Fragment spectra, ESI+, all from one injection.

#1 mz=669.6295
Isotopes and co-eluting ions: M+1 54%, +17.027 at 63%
105.0698[70] C8H9+
122.0963[6] C8H12N+
386.3410[100] C26H44NO+
403.3661[6] C26H47N2O+
Assignment: [M+H]+ of C44H80N2O2; a weak lead is CCCCCCCCCCCCCCCCCC(=O)NCc1cccc(CNC(=O)CCCCCCCCCCCCCCCCC)c1 or something close to it. (p = 0.62). Eluted at 19.9 min.
Possible structures for C44H80N2O2 [M+H]+ (probability): CCCCCCCCCCCCCCCCCC(=O)NCc1cccc(CNC(=O)CCCCCCCCCCCCCCCCC)c1: 62% | not listed: 38%

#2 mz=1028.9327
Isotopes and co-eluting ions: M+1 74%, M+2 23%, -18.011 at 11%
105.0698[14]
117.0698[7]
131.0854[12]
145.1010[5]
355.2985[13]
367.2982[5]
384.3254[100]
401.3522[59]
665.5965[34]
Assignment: By mass alone: 145.1010 C11H13+, 131.0854 C10H11+, 117.0698 C9H9+, 105.0698 C8H9+. Eluted at 20.0 min.

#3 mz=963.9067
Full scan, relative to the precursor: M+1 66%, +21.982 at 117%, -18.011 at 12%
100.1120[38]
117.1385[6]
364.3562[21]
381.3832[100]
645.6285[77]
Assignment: By mass alone: 117.1385 C6H17N2+, 100.1120 C6H14N+. Eluted at 19.9 min.

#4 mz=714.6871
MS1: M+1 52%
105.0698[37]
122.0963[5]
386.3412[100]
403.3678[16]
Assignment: By mass alone: 105.0698 C8H9+. Candidate ion formulas, none certain: C46H88N3O2+ (score 0.50, explains 100%); C44H93NO3P+ (score 0.20, explains 92%). Eluted at 19.9 min.

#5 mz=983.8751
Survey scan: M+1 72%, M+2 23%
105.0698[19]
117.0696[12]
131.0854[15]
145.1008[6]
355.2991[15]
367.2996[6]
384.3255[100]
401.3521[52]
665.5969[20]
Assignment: By mass alone: 145.1008 C11H13+, 131.0854 C10H11+, 117.0696 C9H9+, 105.0698 C8H9+. Eluted at 19.9 min.

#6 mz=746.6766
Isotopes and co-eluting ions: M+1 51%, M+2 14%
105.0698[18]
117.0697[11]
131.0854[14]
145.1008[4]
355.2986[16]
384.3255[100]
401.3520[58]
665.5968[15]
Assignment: By mass alone: 131.0854 C10H11+, 117.0697 C9H9+, 105.0698 C8H9+. Candidate ion formulas, none certain: C46H88N3O4+ (score 0.26, explains 100%). Eluted at 19.9 min.

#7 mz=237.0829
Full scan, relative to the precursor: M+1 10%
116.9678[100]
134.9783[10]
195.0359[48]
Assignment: Probably not a sample metabolite as such: calcium adduct ion, CaC8H21O3S+. (p = 0.93). Eluted at 19.9 min.

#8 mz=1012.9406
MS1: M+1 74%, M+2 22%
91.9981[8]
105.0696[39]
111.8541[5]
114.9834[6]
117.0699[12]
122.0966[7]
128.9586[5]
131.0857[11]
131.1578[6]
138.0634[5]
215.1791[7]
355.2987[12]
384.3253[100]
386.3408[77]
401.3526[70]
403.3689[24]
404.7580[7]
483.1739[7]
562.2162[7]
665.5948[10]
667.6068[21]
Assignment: By mass alone: 131.0857 C10H11+, 122.0966 C8H12N+, 117.0699 C9H9+, 105.0696 C8H9+. Eluted at 20.0 min.

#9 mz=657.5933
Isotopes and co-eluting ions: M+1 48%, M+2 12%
105.0698[55] C8H9+
117.0698[8] C9H9+
122.0963[7] C8H12N+
131.0856[10] C10H11+
355.2995[8] C25H39O+
358.3100[100] C24H40NO+
375.3369[17] C24H43N2O+
384.3255[54] C26H42NO+
401.3518[17] C26H45N2O+
Assignment: Ion formula probably C42H77N2O3+. (p = 0.65). Eluted at 19.9 min.

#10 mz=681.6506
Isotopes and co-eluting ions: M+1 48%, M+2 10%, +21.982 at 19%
100.1120[45] C6H14N+
117.1384[9] C6H17N2+
364.3567[22] C24H46NO+
381.3834[100] C24H49N2O+
645.6284[45] C42H81N2O2+ loss of 2 H2O
Assignment: [M+H]+ of C42H84N2O4; a weak lead is CCCCCCC(O)CCCCCCCCCCC(=O)NCCCCCCNC(=O)CCCCCCCCCCC(O)CCCCCC or something close to it. (p = 0.51). Eluted at 19.9 min.
Possible structures for C42H84N2O4 [M+H]+ (probability): CCCCCCC(O)CCCCCCCCCCC(=O)NCCCCCCNC(=O)CCCCCCCCCCC(O)CCCCCC: 51% | not listed: 49%

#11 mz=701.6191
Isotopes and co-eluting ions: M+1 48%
105.0698[24] C8H9+
117.0698[12] C9H9+
131.0855[16] C10H11+
145.1011[6] C11H13+
355.2986[14] C25H39O+
367.2987[5] C26H39O+
384.3255[100] C26H42NO+
401.3521[48] C26H45N2O+
665.5946[8] C44H77N2O2+ loss of 2 H2O
Assignment: [M+H]+ of C44H80N2O4; a weak lead is CCCCCCC(O)CCCCCCCCCCC(=O)NCc1cccc(CNC(=O)CCCCCCCCCCC(O)CCCCCC)c1 or something close to it. Likely class: Fatty Acyls. (p = 0.54). Eluted at 19.9 min.
Possible structures for C44H80N2O4 [M+H]+ (probability): CCCCCCC(O)CCCCCCCCCCC(=O)NCc1cccc(CNC(=O)CCCCCCCCCCC(O)CCCCCC)c1: 54% | not listed: 46%

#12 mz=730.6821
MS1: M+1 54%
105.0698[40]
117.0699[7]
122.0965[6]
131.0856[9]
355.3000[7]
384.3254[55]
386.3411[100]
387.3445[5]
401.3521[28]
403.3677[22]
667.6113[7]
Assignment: By mass alone: 131.0856 C10H11+, 122.0965 C8H12N+, 117.0699 C9H9+, 105.0698 C8H9+. Candidate ion formulas, none certain: C46H88N3O3+ (score 0.26, explains 96%). Eluted at 19.9 min.

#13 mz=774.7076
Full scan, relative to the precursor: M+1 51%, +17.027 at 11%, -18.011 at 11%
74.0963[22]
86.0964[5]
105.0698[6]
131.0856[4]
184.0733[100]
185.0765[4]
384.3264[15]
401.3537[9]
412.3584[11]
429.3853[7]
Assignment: By mass alone: 105.0698 C8H9+, 74.0963 C4H12N+. Eluted at 19.9 min.

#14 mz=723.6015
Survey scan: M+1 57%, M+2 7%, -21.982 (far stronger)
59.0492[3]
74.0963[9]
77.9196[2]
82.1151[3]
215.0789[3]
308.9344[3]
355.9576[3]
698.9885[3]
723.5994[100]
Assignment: By mass alone: 74.0963 C4H12N+, 59.0492 C3H7O+. Eluted at 19.9 min.

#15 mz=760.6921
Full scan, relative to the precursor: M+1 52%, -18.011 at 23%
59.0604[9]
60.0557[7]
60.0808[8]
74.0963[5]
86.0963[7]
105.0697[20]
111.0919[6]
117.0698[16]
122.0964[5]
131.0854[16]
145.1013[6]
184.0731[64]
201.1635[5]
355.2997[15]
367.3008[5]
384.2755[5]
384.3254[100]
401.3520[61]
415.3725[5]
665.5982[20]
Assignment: By mass alone: 145.1013 C11H13+, 131.0854 C10H11+, 122.0964 C8H12N+, 117.0698 C9H9+, 111.0919 C6H11N2+, 105.0697 C8H9+, 86.0963 C5H12N+, 74.0963 C4H12N+, 60.0808 C3H10N+, 59.0604 C2H7N2+. Eluted at 19.9 min.

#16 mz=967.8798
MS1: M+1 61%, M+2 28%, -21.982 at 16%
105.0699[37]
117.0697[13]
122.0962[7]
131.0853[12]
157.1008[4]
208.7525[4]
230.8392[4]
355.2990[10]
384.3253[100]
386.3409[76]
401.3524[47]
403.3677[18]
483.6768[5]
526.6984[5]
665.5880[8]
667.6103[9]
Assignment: By mass alone: 131.0853 C10H11+, 122.0962 C8H12N+, 117.0697 C9H9+, 105.0699 C8H9+. Eluted at 19.9 min.

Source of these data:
Organism: Homo sapiens
Mass spectrometer: Thermo Q Exactive Orbitrap
Sample: strain: A549; time: 24 hours; material: lung cancer cells; genotype: wild type; method: reversed phase C30, positive mode; sample source: A549 cell line
Project: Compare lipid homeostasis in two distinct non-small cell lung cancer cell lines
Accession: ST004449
